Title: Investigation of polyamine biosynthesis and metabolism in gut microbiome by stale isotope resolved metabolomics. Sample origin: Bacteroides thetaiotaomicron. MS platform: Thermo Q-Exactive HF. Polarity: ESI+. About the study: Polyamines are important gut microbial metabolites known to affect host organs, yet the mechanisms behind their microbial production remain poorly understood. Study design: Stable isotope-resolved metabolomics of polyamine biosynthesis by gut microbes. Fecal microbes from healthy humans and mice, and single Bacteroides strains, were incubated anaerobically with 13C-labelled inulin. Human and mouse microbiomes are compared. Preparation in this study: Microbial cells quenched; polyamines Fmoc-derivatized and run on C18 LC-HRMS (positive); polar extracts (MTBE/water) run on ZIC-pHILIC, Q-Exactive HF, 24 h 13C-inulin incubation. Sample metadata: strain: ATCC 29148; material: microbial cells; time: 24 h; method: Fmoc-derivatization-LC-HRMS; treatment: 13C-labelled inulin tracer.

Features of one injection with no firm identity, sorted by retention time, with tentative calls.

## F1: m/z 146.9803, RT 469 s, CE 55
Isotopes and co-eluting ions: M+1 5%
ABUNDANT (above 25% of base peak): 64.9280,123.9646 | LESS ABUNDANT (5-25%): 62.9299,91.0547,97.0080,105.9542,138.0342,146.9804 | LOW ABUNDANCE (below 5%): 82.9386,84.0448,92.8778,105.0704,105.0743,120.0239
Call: Reads as inorganic or metal-containing ion.

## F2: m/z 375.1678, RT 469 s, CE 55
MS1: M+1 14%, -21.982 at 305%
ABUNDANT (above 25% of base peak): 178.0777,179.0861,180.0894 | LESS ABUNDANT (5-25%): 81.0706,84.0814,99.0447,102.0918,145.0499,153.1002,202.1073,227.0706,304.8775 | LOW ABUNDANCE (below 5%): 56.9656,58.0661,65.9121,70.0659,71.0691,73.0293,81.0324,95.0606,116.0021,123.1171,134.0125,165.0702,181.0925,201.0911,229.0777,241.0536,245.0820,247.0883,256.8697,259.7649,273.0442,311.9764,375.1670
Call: Ion C21H24N2NaO3+, likely [M+Na]+ of C21H24N2O3; structure open. Class: Fluorenes. This ion alone may not settle the call.
Fragment ions: 375.1670 = C21H24N2NaO3+ precursor; 247.0883 = C16H11N2O+; 227.0706 = C14H11O3+; 179.0861 = C14H11+; 178.0777 = C14H10+•; 153.1002 = C6H14N2NaO+; 123.1171 = C9H15+; 102.0918 = C5H12NO+; 99.0447 = C5H7O2+; 84.0814 = C5H10N+; 81.0706 = C6H9+; 73.0293 = C3H5O2+; 70.0659 = C4H8N+; 58.0661 = C3H8N+

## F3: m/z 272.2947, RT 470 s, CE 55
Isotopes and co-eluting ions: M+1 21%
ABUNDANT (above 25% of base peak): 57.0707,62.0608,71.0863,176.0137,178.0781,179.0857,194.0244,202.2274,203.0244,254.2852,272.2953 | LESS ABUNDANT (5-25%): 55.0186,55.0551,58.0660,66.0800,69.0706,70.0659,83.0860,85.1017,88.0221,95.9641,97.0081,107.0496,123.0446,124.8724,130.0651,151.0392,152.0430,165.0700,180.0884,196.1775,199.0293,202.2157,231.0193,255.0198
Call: Best ion formula, uncertain: C17H38NO+. This spectrum alone may not be enough to confirm it.

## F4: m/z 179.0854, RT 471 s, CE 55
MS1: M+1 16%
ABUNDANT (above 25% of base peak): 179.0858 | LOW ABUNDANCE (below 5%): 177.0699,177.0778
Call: Ion formula C14H11+; adduct and structure open. May be an in-source fragment.

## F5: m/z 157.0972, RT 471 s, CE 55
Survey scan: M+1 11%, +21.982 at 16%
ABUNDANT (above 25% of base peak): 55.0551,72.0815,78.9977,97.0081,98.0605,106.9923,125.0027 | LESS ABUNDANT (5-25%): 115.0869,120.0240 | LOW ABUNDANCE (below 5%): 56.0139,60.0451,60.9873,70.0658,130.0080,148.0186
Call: Ion formula C7H13N2O2+; adduct and structure open. Some main peaks are unassigned, so the spectrum may be mixed.

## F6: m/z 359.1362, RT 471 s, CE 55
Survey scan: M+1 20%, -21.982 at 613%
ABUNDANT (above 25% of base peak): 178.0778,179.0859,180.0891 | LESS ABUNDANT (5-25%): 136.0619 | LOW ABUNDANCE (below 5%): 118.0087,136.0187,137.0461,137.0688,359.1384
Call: Ion C20H20N2NaO3+, likely [M+Na]+ of C20H20N2O3; structure open. This ion alone may not settle the call.
Fragment ions: 359.1384 = C20H20N2NaO3+ precursor; 179.0859 = C14H11+; 178.0778 = C14H10+•

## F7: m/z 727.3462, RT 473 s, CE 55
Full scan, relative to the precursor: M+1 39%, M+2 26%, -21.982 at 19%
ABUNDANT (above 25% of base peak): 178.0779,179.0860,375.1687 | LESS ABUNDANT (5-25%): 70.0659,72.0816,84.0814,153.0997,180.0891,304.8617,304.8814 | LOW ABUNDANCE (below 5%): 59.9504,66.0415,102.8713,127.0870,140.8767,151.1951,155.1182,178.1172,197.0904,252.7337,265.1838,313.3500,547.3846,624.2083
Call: Best ion formula, uncertain: C42H48N4NaO6+.
Fragment ions: 179.0860 = C14H11+; 178.0779 = C14H10+•; 84.0814 = C5H10N+; 72.0816 = C4H10N+; 70.0659 = C4H8N+
Structure candidates for C21H24N2O3 [2M+Na]+, most likely first: O=C(OCC1c2ccccc2-c2ccccc21)N1CCN(CCO)CC1 0.30; none of these 0.70

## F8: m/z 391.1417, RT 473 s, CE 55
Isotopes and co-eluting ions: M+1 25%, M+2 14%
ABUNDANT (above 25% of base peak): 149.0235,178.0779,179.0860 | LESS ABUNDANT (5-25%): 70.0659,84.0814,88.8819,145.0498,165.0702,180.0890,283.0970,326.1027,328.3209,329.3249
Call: Ion C21H24KN2O3+, likely [M+K]+ of C21H24N2O3; structure open. This ion alone may not settle the call.
Fragment ions: 179.0860 = C14H11+; 178.0779 = C14H10+•; 165.0702 = C13H9+; 149.0235 = C8H5O3+; 84.0814 = C5H10N+; 70.0659 = C4H8N+
